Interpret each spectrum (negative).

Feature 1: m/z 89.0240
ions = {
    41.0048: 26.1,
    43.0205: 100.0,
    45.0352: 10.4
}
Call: Composition C3H5O3-; not identified further. Likely class: Hydroxy acids and derivatives. Confidence 1.00. Retention 1.2 min. Collision energy 30.
Peak assignments: 45.0352 = C2H5O- (loss of CO2); 43.0205 = C2H3O- (loss of CH2O2); 41.0048 = C2HO- (loss of CH4O2)

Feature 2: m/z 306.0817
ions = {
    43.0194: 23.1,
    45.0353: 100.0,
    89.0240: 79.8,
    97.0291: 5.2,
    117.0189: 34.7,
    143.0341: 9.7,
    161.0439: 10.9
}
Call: Ion formula probably C11H16NO9-. Confidence 0.50. Retention 1.2 min. Collision energy 30.
Peak assignments: 161.0439 = C6H9O5-; 143.0341 = C6H7O4-; 117.0189 = C4H5O4-; 97.0291 = C5H5O2-; 89.0240 = C3H5O3-; 45.0353 = C2H5O-; 43.0194 = C2H3O-

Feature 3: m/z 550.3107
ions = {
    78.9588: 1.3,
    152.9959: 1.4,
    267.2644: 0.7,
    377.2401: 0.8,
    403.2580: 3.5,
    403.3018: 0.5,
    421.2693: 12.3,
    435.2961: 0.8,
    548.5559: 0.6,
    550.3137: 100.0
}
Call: Ion formula probably C26H49NO9P-. Confidence 0.51. Retention 1.2 min. Collision energy 30.
Peak assignments: 550.3137 = precursor; 421.2693 = C21H42O6P-; 403.2580 = C21H40O5P-; 152.9959 = C3H6O5P-; 78.9588 = O3P-

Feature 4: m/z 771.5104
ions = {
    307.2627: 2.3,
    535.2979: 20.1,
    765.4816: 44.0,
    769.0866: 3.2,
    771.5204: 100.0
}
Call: Ion formula probably C42H76O10P-. A better scan would help confirm this. Retention 1.2 min. Collision energy 30.

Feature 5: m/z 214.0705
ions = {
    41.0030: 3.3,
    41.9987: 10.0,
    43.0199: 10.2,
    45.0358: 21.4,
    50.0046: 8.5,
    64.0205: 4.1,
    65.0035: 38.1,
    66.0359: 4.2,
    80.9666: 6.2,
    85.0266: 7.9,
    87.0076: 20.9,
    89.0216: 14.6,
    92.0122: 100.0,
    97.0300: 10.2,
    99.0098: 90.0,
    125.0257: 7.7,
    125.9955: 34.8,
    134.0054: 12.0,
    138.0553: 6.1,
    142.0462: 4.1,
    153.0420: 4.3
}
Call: Ion formula probably C9H12NO5-. Confidence 0.53. Retention 1.2 min. Collision energy 30.
Peak assignments: 138.0553 = C7H8NO2- (loss of C2H4O3); 125.0257 = C6H5O3- (loss of C3H7NO2); 99.0098 = C4H3O3-; 97.0300 = C5H5O2-; 87.0076 = C3H3O3-; 66.0359 = C4H4N-; 65.0035 = C4HO-; 64.0205 = C4H2N-; 50.0046 = C3N-; 45.0358 = C2H5O-; 43.0199 = C2H3O-; 41.9987 = CNO-

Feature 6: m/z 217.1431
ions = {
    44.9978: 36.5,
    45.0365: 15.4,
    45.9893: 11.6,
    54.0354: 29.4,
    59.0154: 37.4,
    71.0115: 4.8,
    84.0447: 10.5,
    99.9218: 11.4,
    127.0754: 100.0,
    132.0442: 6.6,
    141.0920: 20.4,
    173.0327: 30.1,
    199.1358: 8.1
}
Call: Ion formula probably C11H21O4-. Confidence 0.64. The spectrum may be mixed. Retention 1.2 min. Collision energy 30.
Peak assignments: 199.1358 = C11H19O3- (loss of H2O); 141.0920 = C8H13O2- (loss of C3H8O2); 127.0754 = C7H11O2- (loss of C4H10O2); 59.0154 = C2H3O2-; 44.9978 = CHO2-

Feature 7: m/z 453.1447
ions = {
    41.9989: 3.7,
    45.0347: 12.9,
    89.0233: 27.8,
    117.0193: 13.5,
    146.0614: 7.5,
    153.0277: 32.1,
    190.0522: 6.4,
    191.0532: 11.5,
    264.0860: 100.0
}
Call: By mass alone: 89.0233 C3H5O3-, 45.0347 C2H5O-. Tentative formulas, best first: C19H25N4O7S- (score 0.31, explains 100%). Retention 1.2 min. Collision energy 30.

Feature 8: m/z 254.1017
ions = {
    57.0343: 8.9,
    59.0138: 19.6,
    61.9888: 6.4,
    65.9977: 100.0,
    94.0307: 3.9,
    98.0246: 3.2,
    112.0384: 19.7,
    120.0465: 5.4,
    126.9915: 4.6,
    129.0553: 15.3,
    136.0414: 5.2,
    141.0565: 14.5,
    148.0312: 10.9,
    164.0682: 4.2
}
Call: Ion C12H16NO5-, likely [M-H]- of C12H17NO5; structure open. Confidence 0.74. Retention 1.2 min. Collision energy 30.
Peak assignments: 141.0565 = C7H9O3-; 136.0414 = C7H6NO2-; 129.0553 = C6H9O3-; 120.0465 = C7H6NO-; 112.0384 = C5H6NO2-; 65.9977 = C3NO-; 59.0138 = C2H3O2-; 57.0343 = C3H5O-

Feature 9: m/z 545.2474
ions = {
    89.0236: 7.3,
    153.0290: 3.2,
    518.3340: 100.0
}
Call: Ion formula probably C27H42ClO9-. Another ion of the same compound would help confirm this. Some main peaks are unassigned, so the spectrum may be mixed. Retention 1.2 min. Collision energy 30.

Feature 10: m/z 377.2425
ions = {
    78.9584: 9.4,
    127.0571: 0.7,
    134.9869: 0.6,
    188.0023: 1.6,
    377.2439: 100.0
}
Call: Ion C19H38O5P-, likely [M-H]- of C19H39O5P; structure open. A better scan would help confirm this. Confidence 0.91. Retention 1.2 min. Collision energy 30.
Possible structures for C19H39O5P [M-H]- (probability): CCCCCCCCCCCCCCCCOCC1COP(=O)(O)O1 0.11; none of these 0.89
Peak assignments: 377.2439 = precursor; 134.9869 = C3H4O4P-; 78.9584 = O3P-

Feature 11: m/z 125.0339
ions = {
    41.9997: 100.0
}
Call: Ion formula probably C5H5N2O2-. A better scan would help confirm this. Confidence 0.89. Retention 1.2 min. Collision energy 30.
Possible structures for C5H6N2O2 [M-H]- (probability): Thymine, Cc1cnc(O)nc1O 0.17; none of these 0.83
Peak assignments: 41.9997 = CNO- (loss of C4H5NO)

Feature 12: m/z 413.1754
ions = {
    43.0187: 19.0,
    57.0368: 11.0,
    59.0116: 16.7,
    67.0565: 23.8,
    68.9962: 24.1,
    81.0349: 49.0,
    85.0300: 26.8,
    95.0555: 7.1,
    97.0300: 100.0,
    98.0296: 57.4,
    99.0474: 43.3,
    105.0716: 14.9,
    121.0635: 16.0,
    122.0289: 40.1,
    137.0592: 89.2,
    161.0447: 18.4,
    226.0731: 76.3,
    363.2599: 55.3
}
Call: By mass alone: 85.0300 C4H5O2-, 67.0565 C5H7-, 43.0187 C2H3O-. Retention 1.2 min. Collision energy 30.

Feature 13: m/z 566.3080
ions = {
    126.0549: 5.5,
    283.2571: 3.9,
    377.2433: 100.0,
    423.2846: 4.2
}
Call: Ion formula probably C26H49NO10P-. Confidence 0.54. Retention 1.2 min. Collision energy 30.
Peak assignments: 423.2846 = C21H44O6P-; 377.2433 = C19H38O5P-; 126.0549 = C6H8NO2-

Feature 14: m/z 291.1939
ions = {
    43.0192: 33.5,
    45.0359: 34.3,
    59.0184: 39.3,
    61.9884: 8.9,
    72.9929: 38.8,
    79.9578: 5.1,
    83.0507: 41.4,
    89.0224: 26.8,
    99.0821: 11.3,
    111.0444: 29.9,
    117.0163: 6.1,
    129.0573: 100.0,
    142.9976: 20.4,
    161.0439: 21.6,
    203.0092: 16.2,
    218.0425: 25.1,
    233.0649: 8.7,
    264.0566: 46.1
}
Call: A weak lead: FA 18:4;O, C18H28O3, [M-H]-. A better scan would help confirm this. Confidence 0.57. Retention 1.2 min. Collision energy 30.
Peak assignments: 129.0573 = C6H9O3-; 111.0444 = C6H7O2-; 99.0821 = C6H11O-; 89.0224 = C3H5O3-; 83.0507 = C5H7O-; 72.9929 = C2HO3-; 45.0359 = C2H5O-; 43.0192 = C2H3O-

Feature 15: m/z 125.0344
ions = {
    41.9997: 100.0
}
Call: Composition C5H5N2O2-; not identified further. A better scan would help confirm this. Confidence 0.91. Retention 1.3 min. Collision energy 30.
Possible structures for C5H6N2O2 [M-H]- (probability): Thymine, Cc1cnc(O)nc1O 0.17; none of these 0.83
Peak assignments: 41.9997 = CNO- (loss of C4H5NO)

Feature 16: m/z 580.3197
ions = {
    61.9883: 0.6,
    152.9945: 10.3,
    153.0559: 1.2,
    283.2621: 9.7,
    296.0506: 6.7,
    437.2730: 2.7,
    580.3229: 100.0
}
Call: Tentative formulas, best first: C27H51NO10P- (score 0.23, explains 100%). Retention 1.3 min. Collision energy 30.

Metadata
Instrument: ABI Sciex 6600 TripleTOF
Run details: method: HILIC, negative mode; run type: pooled QC; material: Holobiont; sample source: holobiont; chromatography: HILIC; ACQUITY UPLC BEH Amide (100 x 2.1mm,1.7um)
Title: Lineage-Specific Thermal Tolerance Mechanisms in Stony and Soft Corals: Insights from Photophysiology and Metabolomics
